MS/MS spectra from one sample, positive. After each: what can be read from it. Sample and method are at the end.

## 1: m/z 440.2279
327.1596 35 C20H23O4+
341.1747 28 C21H25O4+ (loss of CH9NO4)
345.1699 36 C20H25O5+ (loss of C2H9NO3)
359.1853 48 C21H27O5+ (loss of CH7NO3)
373.1653 26 C21H25O6+ (loss of CH9NO2)
377.1963 38 C21H29O6+ (loss of CH5NO2)
387.1770 51
391.1764 52 C21H27O7+ (loss of CH7NO)
405.1898 100
423.2049 53
Result: Likely formula C22H30O8 ([M+NH4]+, ion C22H34NO8+). Confidence 0.94. tR 7.5 min.

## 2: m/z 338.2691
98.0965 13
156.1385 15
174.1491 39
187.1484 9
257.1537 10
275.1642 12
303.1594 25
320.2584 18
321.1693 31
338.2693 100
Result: Likely formula C20H35NO3 ([M+H]+, ion C20H36NO3+). tR 7.5 min.

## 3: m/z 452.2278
357.1696 35 C21H25O5+ (loss of C2H9NO3)
371.1841 49
371.2252 39
389.1957 33 C22H29O6+ (loss of CH5NO2)
399.1714 43
399.2241 41
403.1740 34
417.1867 100
417.2300 35
435.2000 78
Result: Likely formula C23H30O8 ([M+NH4]+, ion C23H34NO8+). Confidence 0.98. tR 7.5 min.

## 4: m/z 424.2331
329.1747 31 C20H25O4+ (loss of C2H9NO3)
343.1906 60 C21H27O4+ (loss of CH7NO3)
347.1860 29 C20H27O5+ (loss of C2H7NO2)
361.1654 30 C20H25O6+ (loss of C2H9NO)
361.2020 39 C21H29O5+ (loss of CH5NO2)
371.1850 62 C22H27O5+ (loss of 2 H2O + NH3)
389.1570 39
389.1964 100 C22H29O6+ (loss of H2O + NH3)
407.1680 46
407.2139 59
Result: Likely formula C22H30O7 ([M+NH4]+, ion C22H34NO7+). Confidence 0.87. tR 7.6 min.

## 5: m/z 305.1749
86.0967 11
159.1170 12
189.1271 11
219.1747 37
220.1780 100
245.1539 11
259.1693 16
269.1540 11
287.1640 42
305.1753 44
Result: Precursor loses H2O to 287.1640, CH2O2 to 259.1693, C3H2O3 to 219.1747, C6H10O4 to 159.1170. Low-mass fragments fit 159.1170 C12H15+, 86.0967 C5H12N+. tR 7.6 min.

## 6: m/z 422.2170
119.0859 22 C9H11+
341.1761 50
341.2127 22
359.1870 46
369.1670 37
369.2109 27
387.1826 75
387.2193 36
390.2228 26
405.1900 100 C22H29O7+ (loss of NH3)
Result: Likely formula C22H28O7 ([M+NH4]+, ion C22H32NO7+). Confidence 0.87. tR 7.6 min.

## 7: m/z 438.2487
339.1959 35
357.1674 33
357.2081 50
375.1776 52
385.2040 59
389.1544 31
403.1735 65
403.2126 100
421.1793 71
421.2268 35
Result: Composition C23H36NO7+; not identified further. This scan alone may not settle the call. tR 7.6 min.

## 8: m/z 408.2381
327.1589 42 C20H23O4+ (loss of C2H11NO2)
327.1959 42 C21H27O3+ (loss of CH7NO3)
345.1695 50 C20H25O5+ (loss of C2H9NO)
345.2066 29 C21H29O4+ (loss of CH5NO2)
355.1529 38
355.1910 45 C22H27O4+ (loss of 2 H2O + NH3)
373.1643 100
373.2022 93 C22H29O5+ (loss of H2O + NH3)
391.1743 90
391.2136 69
Result: Likely formula C22H30O6 ([M+NH4]+, ion C22H34NO6+). Confidence 0.93. tR 7.6 min.

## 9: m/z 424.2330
329.1752 34 C20H25O4+ (loss of C2H9NO3)
343.1907 54 C21H27O4+ (loss of CH7NO3)
347.1846 28 C20H27O5+ (loss of C2H7NO2)
361.2017 45 C21H29O5+ (loss of CH5NO2)
371.1849 64 C22H27O5+ (loss of 2 H2O + NH3)
375.1823 31
389.1570 31
389.1978 100
407.1676 32
407.2135 63
Result: Likely formula C22H30O7 ([M+NH4]+, ion C22H34NO7+). Confidence 0.84. tR 7.7 min.

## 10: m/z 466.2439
133.1014 25 C10H13+
367.1895 32
371.1864 31 C22H27O5+ (loss of C2H9NO3)
385.1988 55
403.2136 31
413.1890 48
413.2346 29
417.1923 29 C23H29O7+ (loss of CH7NO)
431.2050 100
449.2224 48
Result: Likely formula C24H32O8 ([M+NH4]+, ion C24H36NO8+). Confidence 0.93. tR 7.8 min.

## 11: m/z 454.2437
331.1898 23 C20H27O4+
359.1864 24 C21H27O5+ (loss of C2H9NO3)
373.2007 43 C22H29O5+ (loss of CH7NO3)
377.1983 29
391.2157 33
401.1929 50
405.1945 42
419.2095 100
437.2263 34
454.2487 29 C23H36NO8+ (precursor)
Result: Likely formula C23H32O8 ([M+NH4]+, ion C23H36NO8+). Confidence 0.95. tR 7.8 min.

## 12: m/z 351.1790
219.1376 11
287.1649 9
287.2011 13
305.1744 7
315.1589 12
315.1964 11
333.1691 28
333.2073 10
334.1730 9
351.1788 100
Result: Precursor loses H2O to 333.1691, 2 H2O to 315.1589, CH2O2 to 305.1744, C5H8O4 to 219.1376. tR 8.0 min.

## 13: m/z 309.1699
145.0543 58
157.1223 25 C9H17O2+
159.1283 20
165.0912 30 C10H13O2+
227.1324 100
263.1642 42 C16H23O3+ (loss of CH2O2)
281.1364 21
291.1591 45 C17H23O4+ (loss of H2O)
292.1624 21
309.1697 33 C17H25O5+ (precursor)
Result: Composition C17H25O5+; not identified further. Confidence 0.96. tR 8.0 min.

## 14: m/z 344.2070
137.0962 18 C9H13O+
165.0912 100 C10H13O2+
179.1067 24 C11H15O2+
185.0963 48 C13H13O+
207.1018 98
211.1328 21 C12H19O3+
225.1123 36 C12H17O4+
263.1643 39 C16H23O3+ (loss of CH7NO3)
291.1581 40
309.1701 43 C17H25O5+ (loss of H2O + NH3)
Result: [M+NH4]+ of C17H26O6; a weak lead is CC(=O)OC1C=C(CO)C(=O)C(OC(=O)CC(C)C)C1C(C)C or something close to it. Confidence 0.53. tR 8.0 min.
Ranked candidates for C17H26O6 [M+NH4]+: CC(=O)OC1C=C(CO)C(=O)C(OC(=O)CC(C)C)C1C(C)C, p=0.14; CCC(C)C(=O)OC1C=C(CO)C(=O)C(OC(C)=O)C1C(C)C, p=0.06; none of these, p=0.80

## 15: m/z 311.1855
163.1120 15 C11H15O+
191.1071 28 C12H15O2+
195.1015 11 C11H15O3+
209.1173 64 C12H17O3+
237.1121 30 C13H17O4+ (loss of C4H10O)
247.1694 19 C16H23O2+ (loss of CH2O2 + H2O)
251.2007 11
265.1802 100 C16H25O3+ (loss of CH2O2)
293.1760 50
294.1783 14
Result: Likely formula C17H26O5 ([M+H]+, ion C17H27O5+). Confidence 0.83. tR 8.3 min.

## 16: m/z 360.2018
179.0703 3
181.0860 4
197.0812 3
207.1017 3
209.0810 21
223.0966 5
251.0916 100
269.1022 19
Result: Best ion formula, uncertain: C17H30NO7+. This scan alone may not settle the call. Some main peaks are unassigned, so the spectrum may be mixed. tR 8.3 min.

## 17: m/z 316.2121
81.0337 19 C5H5O+
111.0441 28 C6H7O2+
137.0962 59 C9H13O+
141.0547 91 C7H9O3+
151.1119 25 C10H15O+
169.1224 54 C10H17O2+
179.1068 100
181.1588 68 C12H21O+
197.1173 89 C11H17O3+
281.1750 30 C16H25O4+ (loss of H2O + NH3)
Result: Likely formula C16H26O5 ([M+NH4]+, ion C16H30NO5+). Confidence 0.92. tR 8.3 min.

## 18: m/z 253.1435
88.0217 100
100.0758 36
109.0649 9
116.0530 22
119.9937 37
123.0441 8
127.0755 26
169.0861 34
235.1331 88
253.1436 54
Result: Likely formula C14H20O4 ([M+H]+, ion C14H21O4+). tR 8.4 min.

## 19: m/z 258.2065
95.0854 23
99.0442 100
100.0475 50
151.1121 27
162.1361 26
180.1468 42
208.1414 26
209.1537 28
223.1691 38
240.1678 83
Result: Best ion formula, uncertain: C14H28NO3+. tR 8.7 min.

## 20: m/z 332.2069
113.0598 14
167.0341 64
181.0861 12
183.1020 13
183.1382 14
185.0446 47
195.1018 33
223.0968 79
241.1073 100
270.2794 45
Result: Composition C16H30NO6+; not identified further. This ion alone may not settle the call. Some main peaks are unassigned, so the spectrum may be mixed. tR 8.8 min.

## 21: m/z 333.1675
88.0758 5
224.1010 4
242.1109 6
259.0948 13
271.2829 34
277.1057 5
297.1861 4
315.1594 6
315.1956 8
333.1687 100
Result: Precursor loses C4H8 to 277.1057. Low-mass fragments fit 88.0758 C4H10NO+. tR 8.8 min.

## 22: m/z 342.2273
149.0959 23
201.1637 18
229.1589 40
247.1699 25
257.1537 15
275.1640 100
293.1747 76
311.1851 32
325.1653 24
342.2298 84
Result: Precursor loses CH5N to 311.1851. Formula candidates: C18H32NO5+ (79% of fragment height). Under C18H32NO5+: main product ions: 311.1851 C17H27O5+, 293.1747 C17H25O4+, 275.1640 C17H23O3+, 257.1537 C17H21O2+, 247.1699 C16H23O2+, 229.1589 C16H21O+, 201.1637 C15H21+, 149.0959 C10H13O+. tR 9.0 min.

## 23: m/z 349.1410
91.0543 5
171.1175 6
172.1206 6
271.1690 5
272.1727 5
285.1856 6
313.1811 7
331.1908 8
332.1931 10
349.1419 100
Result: Composition C17H26KO5+; not identified further. This ion alone may not settle the call. tR 9.0 min.

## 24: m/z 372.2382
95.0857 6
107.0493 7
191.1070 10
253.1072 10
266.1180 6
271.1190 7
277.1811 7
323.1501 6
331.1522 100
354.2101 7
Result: Best ion formula, uncertain: C19H34NO6+. This ion alone may not settle the call. Some main peaks are unassigned, so the spectrum may be mixed. tR 9.1 min.

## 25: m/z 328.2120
139.0390 64 C7H7O3+
149.0962 10 C10H13O+
153.0547 3
181.0496 100
191.1068 5
199.0601 86 C9H11O5+
209.1173 28 C12H17O3+
237.1122 3
293.1749 6 C17H25O4+ (loss of H2O + NH3)
328.2126 5 C17H30NO5+ (precursor)
Result: Likely formula C17H26O5 ([M+NH4]+, ion C17H30NO5+). Confidence 0.87. tR 9.1 min.

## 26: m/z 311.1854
111.0439 5 C6H7O2+
153.0545 10 C8H9O3+
181.0494 5 C9H9O4+
181.1221 3
191.1065 5 C12H15O2+
209.1171 100 C12H17O3+
237.1120 75 C13H17O4+ (loss of C4H10O)
255.1225 14 C13H19O5+ (loss of C4H8)
293.1745 6 C17H25O4+ (loss of H2O)
311.1850 5 C17H27O5+ (precursor)
Result: Best ion formula, uncertain: C17H27O5+. Confidence 0.83. tR 9.1 min.

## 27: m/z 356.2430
153.0548 3
181.0496 3
209.1174 73 C12H17O3+
237.1124 100
255.1229 30 C13H19O5+
265.1072 3
293.1750 23 C17H25O4+ (loss of C2H9NO)
311.1855 51 C17H27O5+ (loss of C2H7N)
Result: Likely formula C19H30O5 ([M+NH4]+, ion C19H34NO5+). Confidence 0.87. tR 9.2 min.

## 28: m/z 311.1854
111.0441 4
153.0547 8 C8H9O3+
181.0496 5 C9H9O4+
181.1223 3
191.1067 5 C12H15O2+
209.1174 100 C12H17O3+
237.1124 89 C13H17O4+ (loss of C4H10O)
255.1229 18 C13H19O5+ (loss of C4H8)
293.1752 9 C17H25O4+ (loss of H2O)
311.1874 7 C17H27O5+ (precursor)
Result: Likely formula C17H26O5 ([M+H]+, ion C17H27O5+). Confidence 0.83. tR 9.3 min.

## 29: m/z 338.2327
174.1043 40 C12H14O+•
199.1481 26
243.1741 40 C17H23O+ (loss of C2H9NO3)
261.1850 39 C17H25O2+ (loss of C2H7NO2)
275.1661 38
275.1973 31
303.1956 55 C19H27O3+ (loss of H2O + NH3)
321.1694 68
321.2059 46 C19H29O4+ (loss of NH3)
338.2313 100 C19H32NO4+ (precursor)
Result: Likely formula C19H28O4 ([M+NH4]+, ion C19H32NO4+). Confidence 0.93. tR 9.4 min.

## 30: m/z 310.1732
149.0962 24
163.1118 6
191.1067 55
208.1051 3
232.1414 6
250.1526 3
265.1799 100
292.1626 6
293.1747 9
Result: Best ion formula, uncertain: C17H25O5+. What was isolated is the M+1 isotope of that ion. Confidence 0.73. tR 9.4 min.

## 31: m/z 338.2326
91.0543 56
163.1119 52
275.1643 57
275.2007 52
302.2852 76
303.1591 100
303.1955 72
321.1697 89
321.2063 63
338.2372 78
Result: Precursor loses NH3 to 321.2063, H2O + NH3 to 303.1955. Low-mass fragments fit 163.1119 C11H15O+, 91.0543 C7H7+. Often a marker: 91.0543 (benzyl or tropylium); isomers are possible. tR 9.5 min.

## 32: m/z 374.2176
149.0961 18 C10H13O+
161.0962 18 C11H13O+
167.0339 29 C8H7O4+
183.0653 17 C9H11O4+
223.0966 29
239.1279 45 C13H19O4+
251.0915 100
255.2318 77 C16H31O2+
269.1020 17
283.1176 17
Result: Likely formula C18H28O7 ([M+NH4]+, ion C18H32NO7+). Confidence 0.88. tR 9.5 min.

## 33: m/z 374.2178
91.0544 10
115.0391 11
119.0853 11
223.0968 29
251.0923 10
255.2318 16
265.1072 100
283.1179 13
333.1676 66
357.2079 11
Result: Best ion formula, uncertain: C18H32NO7+. This scan alone may not settle the call. Some main peaks are unassigned, so the spectrum may be mixed. tR 9.6 min.

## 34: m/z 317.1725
95.0855 2 C7H11+
109.1014 2 C8H13+
119.0855 2 C9H11+
121.1014 2 C9H13+
133.1012 1 C10H13+
151.1116 2 C10H15O+
261.1100 19 C13H18NaO4+ (loss of C4H8)
299.1643 2
299.2008 4
317.1732 100 C17H26NaO4+ (precursor)
Result: Likely formula C17H26O4 ([M+Na]+, ion C17H26NaO4+). Confidence 0.75. tR 9.7 min.

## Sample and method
Source given for the study: Ocean Environmental Samples
Instrument: Q Exactive
Method: Q Exactive LC-MS
Data set: 220420 PlumesBlooms EnvMetabOrbi
Keywords: Ocean
